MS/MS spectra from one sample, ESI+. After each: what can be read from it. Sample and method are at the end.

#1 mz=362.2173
99.0439 100 C5H7O2+
97.0647 76 C6H9O+
115.0753 46 C6H11O2+
123.0806 41 C8H11O+
101.0597 34 C5H9O2+
113.0599 33 C6H9O2+
119.0858 22 C9H11+
109.1013 20 C8H13+
111.0804 19 C7H11O+
141.0914 18 C8H13O2+
157.0872 16
131.0717 15
252.7349 11
91.0548 10 C7H7+
260.1865 10 C13H26NO4+
208.9975 10
133.1429 10
107.0859 9 C8H11+
Call: C17H32NO7+; most likely C17H28O7 as [M+NH4]+. No structure assigned. Retention time: 11.3 min.

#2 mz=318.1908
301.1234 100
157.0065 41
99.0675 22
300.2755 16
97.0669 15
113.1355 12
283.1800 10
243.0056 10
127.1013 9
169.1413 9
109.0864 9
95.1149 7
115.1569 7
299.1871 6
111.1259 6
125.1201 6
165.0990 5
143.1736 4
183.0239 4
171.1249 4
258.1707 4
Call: Composition C15H28NO6+; not identified further. This scan alone may not settle the call. Some main peaks are unassigned, so the spectrum may be mixed. Retention time: 11.2 min.

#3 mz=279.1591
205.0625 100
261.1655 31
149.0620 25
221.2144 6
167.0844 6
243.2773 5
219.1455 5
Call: Composition C16H23O4+; not identified further. This scan alone may not settle the call. Some main peaks are unassigned, so the spectrum may be mixed. Retention time: 11.2 min.

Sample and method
Organism: Homo sapiens
MS platform: LTQ Orbitrap Velos
Preparation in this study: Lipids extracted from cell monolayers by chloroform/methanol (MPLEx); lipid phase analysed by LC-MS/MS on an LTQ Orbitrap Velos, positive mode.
Treatment: Ebola virus infection
Extract: chloroform/methanol lipid phase (MPLEx)
Time: 0 h
Method: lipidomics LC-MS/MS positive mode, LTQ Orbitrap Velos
Material: hepatocarcinoma cell line cells
Study: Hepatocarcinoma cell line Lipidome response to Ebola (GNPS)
